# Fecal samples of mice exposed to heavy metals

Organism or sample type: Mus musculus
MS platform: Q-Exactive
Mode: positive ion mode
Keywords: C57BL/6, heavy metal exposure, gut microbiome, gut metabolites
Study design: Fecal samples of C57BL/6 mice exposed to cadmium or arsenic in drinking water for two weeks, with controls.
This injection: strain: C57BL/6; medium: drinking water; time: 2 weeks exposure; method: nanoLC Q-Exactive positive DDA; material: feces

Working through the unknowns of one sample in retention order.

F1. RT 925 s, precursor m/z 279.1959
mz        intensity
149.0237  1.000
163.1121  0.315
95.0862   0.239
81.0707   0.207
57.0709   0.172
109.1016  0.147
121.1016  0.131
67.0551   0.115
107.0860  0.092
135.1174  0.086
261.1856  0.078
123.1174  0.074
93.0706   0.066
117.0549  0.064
The ion is C17H27O3+. This scan alone may not settle the call.
Peak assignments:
  m/z 57.0709 C4H9+
  m/z 67.0551 C5H7+
  m/z 81.0707 C6H9+
  m/z 93.0706 C7H9+
  m/z 95.0862 C7H11+
  m/z 107.0860 C8H11+
  m/z 109.1016 C8H13+
  m/z 117.0549 C5H9O3+
  m/z 121.1016 C9H13+
  m/z 123.1174 C9H15+
  m/z 135.1174 C10H15+
  m/z 163.1121 C11H15O+
  m/z 261.1856 C17H25O2+ loss of H2O

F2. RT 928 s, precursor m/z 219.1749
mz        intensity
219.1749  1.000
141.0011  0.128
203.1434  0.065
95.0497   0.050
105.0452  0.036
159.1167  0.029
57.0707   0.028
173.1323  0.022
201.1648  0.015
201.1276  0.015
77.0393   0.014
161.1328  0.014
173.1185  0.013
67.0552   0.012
The ion is C15H23O+.
Peak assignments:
  m/z 57.0707 C4H9+
  m/z 67.0552 C5H7+
  m/z 77.0393 C6H5+
  m/z 95.0497 C6H7O+
  m/z 159.1167 C12H15+ loss of C3H8O
  m/z 161.1328 C12H17+ loss of C3H6O
  m/z 173.1323 C13H17+ loss of C2H6O
  m/z 201.1648 C15H21+ loss of H2O
  m/z 203.1434 C14H19O+ loss of CH4
  m/z 219.1749 C15H23O+ (precursor)

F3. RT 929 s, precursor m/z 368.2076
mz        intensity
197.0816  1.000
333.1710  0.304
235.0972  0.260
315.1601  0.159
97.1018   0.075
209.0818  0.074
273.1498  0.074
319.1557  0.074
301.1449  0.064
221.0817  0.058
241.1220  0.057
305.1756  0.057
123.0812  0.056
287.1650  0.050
Ion formula probably C19H30NO6+.
Peak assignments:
  m/z 97.1018 C7H13+
  m/z 123.0812 C8H11O+
  m/z 197.0816 C10H13O4+
  m/z 209.0818 C11H13O4+
  m/z 221.0817 C12H13O4+
  m/z 235.0972 C13H15O4+
  m/z 241.1220 C16H17O2+
  m/z 273.1498 C17H21O3+ loss of C2H9NO3
  m/z 287.1650 C18H23O3+ loss of CH7NO3
  m/z 301.1449 C18H21O4+ loss of CH9NO2
  m/z 305.1756 C18H25O4+ loss of CH5NO2
  m/z 315.1601 C19H23O4+ loss of 2 H2O + NH3
  m/z 319.1557 C18H23O5+ loss of CH7NO
  m/z 333.1710 C19H25O5+ loss of H2O + NH3

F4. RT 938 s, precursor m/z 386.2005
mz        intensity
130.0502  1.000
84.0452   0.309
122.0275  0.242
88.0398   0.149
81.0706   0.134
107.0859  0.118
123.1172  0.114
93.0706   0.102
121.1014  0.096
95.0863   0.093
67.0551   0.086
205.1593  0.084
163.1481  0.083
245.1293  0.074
C19H32NO5S+; most likely C19H31NO5S as [M+H]+. No structure assigned. Likely class: Carboxylic acids and derivatives.
Peak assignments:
  m/z 67.0551 C5H7+
  m/z 81.0706 C6H9+
  m/z 84.0452 C4H6NO+
  m/z 88.0398 C3H6NO2+
  m/z 93.0706 C7H9+
  m/z 95.0863 C7H11+
  m/z 107.0859 C8H11+
  m/z 121.1014 C9H13+
  m/z 122.0275 C3H8NO2S+
  m/z 123.1172 C9H15+
  m/z 130.0502 C5H8NO3+
  m/z 163.1481 C12H19+
  m/z 205.1593 C14H21O+

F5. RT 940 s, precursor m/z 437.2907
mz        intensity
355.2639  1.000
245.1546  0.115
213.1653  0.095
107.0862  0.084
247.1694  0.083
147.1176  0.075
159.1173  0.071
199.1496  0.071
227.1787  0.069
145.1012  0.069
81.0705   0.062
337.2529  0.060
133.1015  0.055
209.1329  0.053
C25H41O6+; most likely C25H40O6 as [M+H]+. No structure assigned. Likely class: Steroids and steroid derivatives.
Peak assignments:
  m/z 81.0705 C6H9+
  m/z 107.0862 C8H11+
  m/z 133.1015 C10H13+
  m/z 145.1012 C11H13+
  m/z 147.1176 C11H15+
  m/z 159.1173 C12H15+
  m/z 199.1496 C15H19+
  m/z 209.1329 C16H17+
  m/z 213.1653 C16H21+
  m/z 245.1546 C16H21O2+
  m/z 247.1694 C16H23O2+
  m/z 337.2529 C24H33O+
  m/z 355.2639 C24H35O2+ loss of CH6O4

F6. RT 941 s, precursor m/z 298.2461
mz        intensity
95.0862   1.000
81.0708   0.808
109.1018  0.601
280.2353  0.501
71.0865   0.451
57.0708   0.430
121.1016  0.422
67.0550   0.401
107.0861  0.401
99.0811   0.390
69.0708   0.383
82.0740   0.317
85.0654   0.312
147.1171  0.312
The ion is C18H33O3+. The selected precursor is its M+1 isotope peak.

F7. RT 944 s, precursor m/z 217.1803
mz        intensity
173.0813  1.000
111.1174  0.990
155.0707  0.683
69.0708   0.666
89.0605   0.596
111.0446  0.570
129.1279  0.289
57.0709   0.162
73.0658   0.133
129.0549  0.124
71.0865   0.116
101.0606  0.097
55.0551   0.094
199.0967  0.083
C12H25O3+; most likely C12H24O3 as [M+H]+. No structure assigned.
Peak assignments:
  m/z 55.0551 C4H7+
  m/z 57.0709 C4H9+
  m/z 69.0708 C5H9+
  m/z 71.0865 C5H11+
  m/z 73.0658 C4H9O+
  m/z 101.0606 C5H9O2+
  m/z 111.1174 C8H15+
  m/z 129.1279 C8H17O+ loss of C4H8O2
Ranked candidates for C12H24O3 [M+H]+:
  CC(C)C(=O)OCC(C)(C)C(O)C(C)C: 0.25
  (1-hydroxy-2,2,4-trimethylpentan-3-yl) 2-methylpropanoate, CC(C)C(=O)OC(C(C)C)C(C)(C)CO: 0.05
  3-hydroxy-2,4,4-trimethylpentyl 2-methylpropanoate, CC(C)C(=O)OCC(C)C(O)C(C)(C)C: 0.03
  not listed: 0.67

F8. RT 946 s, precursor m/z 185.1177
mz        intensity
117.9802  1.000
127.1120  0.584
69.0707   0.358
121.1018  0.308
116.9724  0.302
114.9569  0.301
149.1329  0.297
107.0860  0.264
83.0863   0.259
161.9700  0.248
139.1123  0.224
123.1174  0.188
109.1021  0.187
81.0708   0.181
C10H17O3+; most likely C10H16O3 as [M+H]+. No structure assigned.
Peak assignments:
  m/z 69.0707 C5H9+
  m/z 81.0708 C6H9+
  m/z 83.0863 C6H11+
  m/z 107.0860 C8H11+ loss of C2H6O3
  m/z 109.1021 C8H13+ loss of C2H4O3
  m/z 121.1018 C9H13+ loss of CH2O2 + H2O
  m/z 123.1174 C9H15+ loss of CH2O3
  m/z 127.1120 C8H15O+ loss of C2H2O2
  m/z 139.1123 C9H15O+ loss of CH2O2

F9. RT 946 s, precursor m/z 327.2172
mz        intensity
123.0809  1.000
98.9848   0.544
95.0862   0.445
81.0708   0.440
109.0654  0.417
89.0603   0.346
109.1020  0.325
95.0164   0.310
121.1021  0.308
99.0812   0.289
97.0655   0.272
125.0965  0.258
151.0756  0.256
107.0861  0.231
C18H31O5+; most likely C18H30O5 as [M+H]+. No structure assigned.
Peak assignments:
  m/z 81.0708 C6H9+
  m/z 95.0862 C7H11+
  m/z 97.0655 C6H9O+
  m/z 99.0812 C6H11O+
  m/z 107.0861 C8H11+
  m/z 109.0654 C7H9O+
  m/z 109.1020 C8H13+
  m/z 121.1021 C9H13+
  m/z 123.0809 C8H11O+
  m/z 125.0965 C8H13O+
  m/z 151.0756 C9H11O2+

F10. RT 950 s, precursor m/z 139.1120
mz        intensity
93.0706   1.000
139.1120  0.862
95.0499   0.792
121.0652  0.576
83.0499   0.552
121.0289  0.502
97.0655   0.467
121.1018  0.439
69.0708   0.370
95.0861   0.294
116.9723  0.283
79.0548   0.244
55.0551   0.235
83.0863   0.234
C9H15O+; most likely C9H14O as [M+H]+. No structure assigned.
Peak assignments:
  m/z 55.0551 C4H7+ loss of C5H8O
  m/z 69.0708 C5H9+ loss of C4H6O
  m/z 79.0548 C6H7+ loss of C3H8O
  m/z 83.0499 C5H7O+ loss of C4H8
  m/z 83.0863 C6H11+ loss of C3H4O
  m/z 93.0706 C7H9+ loss of C2H6O
  m/z 95.0499 C6H7O+ loss of C3H8
  m/z 95.0861 C7H11+ loss of C2H4O
  m/z 97.0655 C6H9O+ loss of C3H6
  m/z 121.1018 C9H13+ loss of H2O
  m/z 139.1120 C9H15O+ (precursor)

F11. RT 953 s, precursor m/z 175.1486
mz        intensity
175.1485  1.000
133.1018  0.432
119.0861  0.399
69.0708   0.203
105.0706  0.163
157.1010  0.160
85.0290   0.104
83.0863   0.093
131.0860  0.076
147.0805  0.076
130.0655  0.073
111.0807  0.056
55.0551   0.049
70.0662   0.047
Losses from the precursor: C3H6 to 133.1018, C4H8 to 119.0861. By mass alone: 133.1018 C10H13+, 131.0860 C10H11+, 119.0861 C9H11+, 105.0706 C8H9+, 83.0863 C6H11+, 69.0708 C5H9+, 55.0551 C4H7+.

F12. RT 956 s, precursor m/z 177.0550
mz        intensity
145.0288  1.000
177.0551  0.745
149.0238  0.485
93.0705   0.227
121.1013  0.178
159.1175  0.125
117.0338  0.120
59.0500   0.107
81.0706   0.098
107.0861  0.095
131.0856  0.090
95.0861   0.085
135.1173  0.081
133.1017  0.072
C10H9O3+; most likely C10H8O3 as [M+H]+. No structure assigned.
Peak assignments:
  m/z 93.0705 C7H9+ loss of C3O3
  m/z 117.0338 C8H5O+ loss of C2H4O2
  m/z 145.0288 C9H5O2+ loss of CH4O
  m/z 149.0238 C8H5O3+ loss of C2H4
  m/z 177.0551 C10H9O3+ (precursor)

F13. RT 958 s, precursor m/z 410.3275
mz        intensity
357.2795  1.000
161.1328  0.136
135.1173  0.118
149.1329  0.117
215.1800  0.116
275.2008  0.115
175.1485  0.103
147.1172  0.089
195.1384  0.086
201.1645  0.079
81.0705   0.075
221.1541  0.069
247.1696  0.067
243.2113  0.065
Likely Deoxycholic acid, CC(CCC(=O)O)C1CCC2C3CCC4CC(O)CCC4(C)C3CC(O)C12C or a close isomer (C24H40O4, [M+NH4]+). Likely class: Steroids and steroid derivatives.
Peak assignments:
  m/z 81.0705 C6H9+
  m/z 135.1173 C10H15+
  m/z 147.1172 C11H15+
  m/z 149.1329 C11H17+
  m/z 161.1328 C12H17+
  m/z 175.1485 C13H19+
  m/z 195.1384 C12H19O2+
  m/z 201.1645 C15H21+
  m/z 215.1800 C16H23+
  m/z 221.1541 C14H21O2+
  m/z 357.2795 C24H37O2+ loss of 2 H2O + NH3
Ranked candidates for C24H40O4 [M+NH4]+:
  Deoxycholic acid, CC(CCC(=O)O)C1CCC2C3CCC4CC(O)CCC4(C)C3CC(O)C12C: 0.41
  Hyodeoxycholic acid, CC(CCC(=O)O)C1CCC2C3CC(O)C4CC(O)CCC4(C)C3CCC12C: 0.08
  ChenoDeoxyCholic acid, CC(CCC(=O)O)C1CCC2C3C(O)CC4CC(O)CCC4(C)C3CCC12C: 0.08
  CC(CCC(=O)O)C1CCC2C3CCC4CC(O)CCC4(C)C3C(O)CC12C: 0.04
  11beta,12beta-Dihydroxy-5beta-cholan-24-oic Acid, CC(CCC(=O)O)C1CCC2C3CCC4CCCCC4(C)C3C(O)C(O)C12C: 0.04
  not listed: 0.35

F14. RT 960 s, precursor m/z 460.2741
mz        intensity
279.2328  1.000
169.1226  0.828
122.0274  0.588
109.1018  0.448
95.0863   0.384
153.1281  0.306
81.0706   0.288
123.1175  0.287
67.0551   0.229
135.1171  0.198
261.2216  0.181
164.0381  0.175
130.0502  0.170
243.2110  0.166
C23H42NO6S+; most likely C23H41NO6S as [M+H]+. No structure assigned.
Peak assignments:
  m/z 67.0551 C5H7+
  m/z 81.0706 C6H9+
  m/z 95.0863 C7H11+
  m/z 109.1018 C8H13+
  m/z 122.0274 C3H8NO2S+
  m/z 123.1175 C9H15+
  m/z 130.0502 C5H8NO3+
  m/z 135.1171 C10H15+
  m/z 153.1281 C10H17O+
  m/z 164.0381 C5H10NO3S+
  m/z 169.1226 C10H17O2+
  m/z 243.2110 C18H27+
  m/z 261.2216 C18H29O+
  m/z 279.2328 C18H31O2+

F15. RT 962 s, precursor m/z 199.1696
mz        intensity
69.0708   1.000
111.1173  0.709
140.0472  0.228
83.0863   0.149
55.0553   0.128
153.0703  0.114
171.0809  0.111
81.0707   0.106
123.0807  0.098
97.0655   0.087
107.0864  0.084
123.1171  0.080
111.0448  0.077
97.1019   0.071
C12H23O2+; most likely C12H22O2 as [M+H]+. No structure assigned.
Peak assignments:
  m/z 55.0553 C4H7+
  m/z 69.0708 C5H9+
  m/z 81.0707 C6H9+
  m/z 83.0863 C6H11+
  m/z 97.0655 C6H9O+
  m/z 97.1019 C7H13+
  m/z 107.0864 C8H11+ loss of C4H12O2
  m/z 111.1173 C8H15+ loss of C4H8O2
  m/z 123.1171 C9H15+ loss of C3H8O2
